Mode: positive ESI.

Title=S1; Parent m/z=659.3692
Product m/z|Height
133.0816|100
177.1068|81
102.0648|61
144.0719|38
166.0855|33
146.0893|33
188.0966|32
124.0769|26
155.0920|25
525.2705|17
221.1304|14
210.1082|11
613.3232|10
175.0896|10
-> Fragments with one fitting formula: 155.0920 C6H11N4O+. Formula: undetermined. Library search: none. RT = 3.2 min

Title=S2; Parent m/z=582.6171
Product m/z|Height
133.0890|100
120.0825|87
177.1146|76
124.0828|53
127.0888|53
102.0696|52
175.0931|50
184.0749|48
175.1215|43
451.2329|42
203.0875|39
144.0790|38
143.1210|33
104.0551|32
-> Formula: undetermined. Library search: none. RT = 3.1 min

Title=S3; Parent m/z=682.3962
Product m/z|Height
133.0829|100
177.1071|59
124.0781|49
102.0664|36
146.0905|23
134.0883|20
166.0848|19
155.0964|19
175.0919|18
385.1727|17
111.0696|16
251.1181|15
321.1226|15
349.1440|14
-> Formula: undetermined. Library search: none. RT = 3.1 min

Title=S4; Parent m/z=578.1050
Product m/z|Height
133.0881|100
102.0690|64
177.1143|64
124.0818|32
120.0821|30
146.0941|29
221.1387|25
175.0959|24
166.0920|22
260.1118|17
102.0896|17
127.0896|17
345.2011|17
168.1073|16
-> Formula: undetermined. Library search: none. RT = 3.1 min

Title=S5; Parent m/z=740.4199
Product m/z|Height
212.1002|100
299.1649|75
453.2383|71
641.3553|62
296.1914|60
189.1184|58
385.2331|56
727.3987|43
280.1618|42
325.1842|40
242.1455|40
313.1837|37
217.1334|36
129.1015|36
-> Formula: undetermined. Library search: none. RT = 2.9 min

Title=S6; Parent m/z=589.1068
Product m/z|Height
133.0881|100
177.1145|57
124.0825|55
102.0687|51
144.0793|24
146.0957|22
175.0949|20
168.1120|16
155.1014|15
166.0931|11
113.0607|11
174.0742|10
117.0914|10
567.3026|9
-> Fragments with one fitting formula: 146.0957 C10H12N+, 117.0914 C6H13O2+. Formula: undetermined. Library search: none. RT = 3.1 min

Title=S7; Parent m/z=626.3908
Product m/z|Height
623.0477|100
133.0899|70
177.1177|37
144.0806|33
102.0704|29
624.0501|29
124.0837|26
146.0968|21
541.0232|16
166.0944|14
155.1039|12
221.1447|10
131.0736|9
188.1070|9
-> Fragments with one fitting formula: 146.0968 C10H12N+, 144.0806 C10H10N+. Formula: undetermined. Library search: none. RT = 3.2 min

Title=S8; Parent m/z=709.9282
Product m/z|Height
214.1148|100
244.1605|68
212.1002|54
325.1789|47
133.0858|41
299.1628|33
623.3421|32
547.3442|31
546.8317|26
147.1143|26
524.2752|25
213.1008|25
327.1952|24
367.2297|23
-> Formula: undetermined. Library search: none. RT = 3.0 min

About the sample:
Source: Homo sapiens
MS platform: maXis
Material: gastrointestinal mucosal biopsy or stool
Method: organic extract, maXis
Dataset: Human dataset
Repository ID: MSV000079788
